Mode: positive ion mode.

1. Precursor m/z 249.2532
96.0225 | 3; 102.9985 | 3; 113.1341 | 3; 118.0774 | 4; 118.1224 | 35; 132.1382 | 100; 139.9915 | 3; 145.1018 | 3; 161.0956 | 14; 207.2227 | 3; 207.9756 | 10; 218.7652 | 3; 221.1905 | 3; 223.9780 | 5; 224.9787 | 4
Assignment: By mass alone: 132.1382 C7H18NO+, 118.1224 C6H16NO+. Formula: undetermined. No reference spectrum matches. Retention time: 82.4 min.

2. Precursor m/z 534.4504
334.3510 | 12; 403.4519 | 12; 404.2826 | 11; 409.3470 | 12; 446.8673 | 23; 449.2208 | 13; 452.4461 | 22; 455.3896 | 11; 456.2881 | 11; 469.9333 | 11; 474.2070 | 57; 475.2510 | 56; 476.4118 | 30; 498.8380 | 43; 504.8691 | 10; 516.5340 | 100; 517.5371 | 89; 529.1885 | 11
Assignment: Ion formula probably C33H60NO4+. Much of the strong signal is not assigned to this ion. Retention time: 84.6 min.

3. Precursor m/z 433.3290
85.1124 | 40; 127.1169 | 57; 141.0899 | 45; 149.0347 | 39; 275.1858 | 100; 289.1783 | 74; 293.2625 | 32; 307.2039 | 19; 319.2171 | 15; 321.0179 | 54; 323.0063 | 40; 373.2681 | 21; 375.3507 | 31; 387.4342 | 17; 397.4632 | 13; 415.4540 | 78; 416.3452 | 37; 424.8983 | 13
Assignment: Ion formula probably C27H45O4+. Much of the strong signal is not assigned to this ion. Retention time: 81.8 min.

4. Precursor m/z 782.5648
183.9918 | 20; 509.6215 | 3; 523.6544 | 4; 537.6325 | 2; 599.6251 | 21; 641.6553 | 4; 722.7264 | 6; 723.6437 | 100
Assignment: Ion formula probably C44H81NO8P+. Much of the strong signal is not assigned to this ion. Retention time: 82.5 min.

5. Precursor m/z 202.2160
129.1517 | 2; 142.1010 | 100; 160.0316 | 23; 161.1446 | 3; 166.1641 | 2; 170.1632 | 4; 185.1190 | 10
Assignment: Ion formula probably C12H28NO+. Much of the strong signal is not assigned to this ion. Retention time: 85.4 min.

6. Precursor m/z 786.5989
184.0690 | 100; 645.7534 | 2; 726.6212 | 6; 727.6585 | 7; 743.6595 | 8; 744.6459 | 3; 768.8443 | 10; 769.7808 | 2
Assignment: Ion formula probably C44H85NO8P+. Retention time: 85.8 min.

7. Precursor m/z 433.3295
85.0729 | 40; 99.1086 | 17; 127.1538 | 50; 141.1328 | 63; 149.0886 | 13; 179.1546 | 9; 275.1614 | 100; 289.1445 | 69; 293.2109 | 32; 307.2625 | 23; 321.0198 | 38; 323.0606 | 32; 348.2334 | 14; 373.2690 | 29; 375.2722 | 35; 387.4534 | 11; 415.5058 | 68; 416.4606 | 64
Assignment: Ion formula probably C27H45O4+. Much of the strong signal is not assigned to this ion. Retention time: 83.2 min.

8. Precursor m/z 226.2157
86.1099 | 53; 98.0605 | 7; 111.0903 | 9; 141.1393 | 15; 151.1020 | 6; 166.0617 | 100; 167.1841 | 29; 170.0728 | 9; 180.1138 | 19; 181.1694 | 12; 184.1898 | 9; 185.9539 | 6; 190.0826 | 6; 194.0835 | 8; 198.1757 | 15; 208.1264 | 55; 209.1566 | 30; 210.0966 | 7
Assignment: By mass alone: 98.0605 C5H8NO+. Formula: undetermined. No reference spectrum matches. Retention time: 80.7 min.

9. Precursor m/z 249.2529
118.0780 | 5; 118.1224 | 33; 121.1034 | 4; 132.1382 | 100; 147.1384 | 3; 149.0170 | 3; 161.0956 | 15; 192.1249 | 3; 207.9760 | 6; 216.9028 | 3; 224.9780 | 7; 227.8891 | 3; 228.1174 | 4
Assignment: By mass alone: 132.1382 C7H18NO+, 118.1224 C6H16NO+. Formula: undetermined. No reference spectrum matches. Retention time: 84.5 min.

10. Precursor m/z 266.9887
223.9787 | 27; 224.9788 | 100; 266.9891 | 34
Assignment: Reads as inorganic or metal-containing ion. Retention time: 85.0 min.

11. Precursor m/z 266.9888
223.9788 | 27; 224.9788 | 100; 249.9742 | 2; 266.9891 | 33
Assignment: Reads as inorganic or metal-containing ion. Retention time: 81.9 min.

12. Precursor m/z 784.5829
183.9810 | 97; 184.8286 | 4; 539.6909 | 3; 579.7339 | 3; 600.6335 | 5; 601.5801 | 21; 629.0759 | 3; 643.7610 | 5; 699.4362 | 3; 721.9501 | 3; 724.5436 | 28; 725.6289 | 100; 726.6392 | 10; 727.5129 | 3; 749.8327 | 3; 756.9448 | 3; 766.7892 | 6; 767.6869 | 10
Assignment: Ion formula probably C44H83NO8P+. Retention time: 82.5 min.

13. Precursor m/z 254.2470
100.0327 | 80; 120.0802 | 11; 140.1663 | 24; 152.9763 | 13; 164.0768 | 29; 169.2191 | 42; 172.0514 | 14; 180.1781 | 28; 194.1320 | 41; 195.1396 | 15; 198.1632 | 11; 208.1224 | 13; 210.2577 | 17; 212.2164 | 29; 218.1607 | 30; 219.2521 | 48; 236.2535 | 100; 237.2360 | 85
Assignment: Losses from the precursor: CO2 to 210.2577. Formula: undetermined. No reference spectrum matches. Retention time: 83.9 min.

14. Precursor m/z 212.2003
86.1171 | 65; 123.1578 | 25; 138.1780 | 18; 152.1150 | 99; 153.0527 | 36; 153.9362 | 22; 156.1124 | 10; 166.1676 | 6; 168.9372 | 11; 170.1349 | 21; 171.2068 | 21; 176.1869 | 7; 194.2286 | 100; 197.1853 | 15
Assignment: Ion formula probably C13H26NO+. Much of the strong signal is not assigned to this ion. Retention time: 82.5 min.

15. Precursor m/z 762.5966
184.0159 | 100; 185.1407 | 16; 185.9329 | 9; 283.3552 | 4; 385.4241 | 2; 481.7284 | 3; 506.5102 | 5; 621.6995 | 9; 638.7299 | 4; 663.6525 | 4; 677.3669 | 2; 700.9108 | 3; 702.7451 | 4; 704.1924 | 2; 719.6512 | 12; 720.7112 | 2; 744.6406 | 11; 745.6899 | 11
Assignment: Ion formula probably C42H85NO8P+. Class: Glycerophospholipids. Retention time: 82.8 min.
Annotated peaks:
  184.0159 C7H7NO3P+

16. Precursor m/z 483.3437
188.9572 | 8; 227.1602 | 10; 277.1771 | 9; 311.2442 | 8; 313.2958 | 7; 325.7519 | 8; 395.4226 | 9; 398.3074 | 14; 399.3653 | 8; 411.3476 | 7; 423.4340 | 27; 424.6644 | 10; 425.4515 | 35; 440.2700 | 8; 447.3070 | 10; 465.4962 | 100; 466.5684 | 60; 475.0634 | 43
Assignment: Ion formula C29H48NaO4+; adduct and structure open. This ion alone may not settle the call. Much of the strong signal is not assigned to this ion. Retention time: 83.0 min.

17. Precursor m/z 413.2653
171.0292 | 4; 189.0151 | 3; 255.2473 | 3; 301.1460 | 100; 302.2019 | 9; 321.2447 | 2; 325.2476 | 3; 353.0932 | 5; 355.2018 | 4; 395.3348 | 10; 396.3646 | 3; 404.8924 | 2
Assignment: Ion formula probably C24H38NaO4+. Much of the strong signal is not assigned to this ion. Retention time: 83.3 min.

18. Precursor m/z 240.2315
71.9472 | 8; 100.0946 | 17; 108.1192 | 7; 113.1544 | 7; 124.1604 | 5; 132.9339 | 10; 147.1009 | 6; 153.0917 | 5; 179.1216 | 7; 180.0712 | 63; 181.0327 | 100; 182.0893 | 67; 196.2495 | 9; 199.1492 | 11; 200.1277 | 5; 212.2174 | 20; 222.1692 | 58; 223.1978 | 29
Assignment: Ion formula probably C15H30NO+. Much of the strong signal is not assigned to this ion. Retention time: 85.8 min.

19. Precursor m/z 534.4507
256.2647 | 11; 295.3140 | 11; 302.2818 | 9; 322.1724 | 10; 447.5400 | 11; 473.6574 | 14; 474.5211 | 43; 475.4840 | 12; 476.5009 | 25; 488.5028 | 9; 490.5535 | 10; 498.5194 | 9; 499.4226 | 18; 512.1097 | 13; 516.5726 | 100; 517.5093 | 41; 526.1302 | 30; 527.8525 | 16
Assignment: Ion formula probably C33H60NO4+. Much of the strong signal is not assigned to this ion. Retention time: 83.5 min.

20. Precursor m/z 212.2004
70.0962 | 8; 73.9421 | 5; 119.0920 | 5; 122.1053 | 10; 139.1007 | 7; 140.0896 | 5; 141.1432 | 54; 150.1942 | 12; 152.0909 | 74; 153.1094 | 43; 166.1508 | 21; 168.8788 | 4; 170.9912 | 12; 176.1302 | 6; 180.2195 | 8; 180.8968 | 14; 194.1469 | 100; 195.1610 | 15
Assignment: Ion formula probably C13H26NO+. Much of the strong signal is not assigned to this ion. Retention time: 83.5 min.

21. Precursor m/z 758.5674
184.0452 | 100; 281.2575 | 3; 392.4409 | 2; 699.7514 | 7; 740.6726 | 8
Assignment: Ion formula C42H81NO8P+; adduct and structure open. Retention time: 85.5 min.

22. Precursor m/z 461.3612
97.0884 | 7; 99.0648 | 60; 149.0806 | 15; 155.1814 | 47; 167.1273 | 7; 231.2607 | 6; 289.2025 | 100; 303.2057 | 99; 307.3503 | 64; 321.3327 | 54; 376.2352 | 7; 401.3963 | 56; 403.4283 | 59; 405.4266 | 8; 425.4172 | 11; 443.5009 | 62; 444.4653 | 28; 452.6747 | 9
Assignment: Ion formula probably C29H49O4+. A better scan would help confirm this. Much of the strong signal is not assigned to this ion. Retention time: 80.9 min.

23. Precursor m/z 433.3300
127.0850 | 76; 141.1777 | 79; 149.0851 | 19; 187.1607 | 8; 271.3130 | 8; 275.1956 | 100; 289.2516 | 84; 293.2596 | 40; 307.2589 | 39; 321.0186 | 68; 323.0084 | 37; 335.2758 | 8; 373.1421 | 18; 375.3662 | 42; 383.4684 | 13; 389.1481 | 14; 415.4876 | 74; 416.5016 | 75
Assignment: Ion formula probably C27H45O4+. Much of the strong signal is not assigned to this ion. Retention time: 85.2 min.

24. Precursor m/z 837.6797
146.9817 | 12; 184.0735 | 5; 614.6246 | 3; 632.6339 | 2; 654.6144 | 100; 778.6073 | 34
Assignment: Likely the lipid SM 42:1;O2 (C47H95N2O6P, [M+Na]+). Retention time: 82.8 min.
Annotated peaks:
  146.9817 C2H5NaO4P+
  778.6073 C44H86NNaO6P+

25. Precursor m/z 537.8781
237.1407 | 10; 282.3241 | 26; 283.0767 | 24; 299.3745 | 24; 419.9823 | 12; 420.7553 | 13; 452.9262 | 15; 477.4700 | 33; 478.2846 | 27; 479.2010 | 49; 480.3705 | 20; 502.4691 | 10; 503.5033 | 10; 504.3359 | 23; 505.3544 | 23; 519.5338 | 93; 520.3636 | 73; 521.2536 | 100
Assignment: Reads as inorganic or metal-containing ion. A better scan would help confirm this. Retention time: 84.8 min.

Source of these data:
Organism or sample type: Papio anubis
Mass spectrometer: LTQ Orbitrap Velos (Thermo Scientific)
Run details: material: fetal cardiac tissue
Project: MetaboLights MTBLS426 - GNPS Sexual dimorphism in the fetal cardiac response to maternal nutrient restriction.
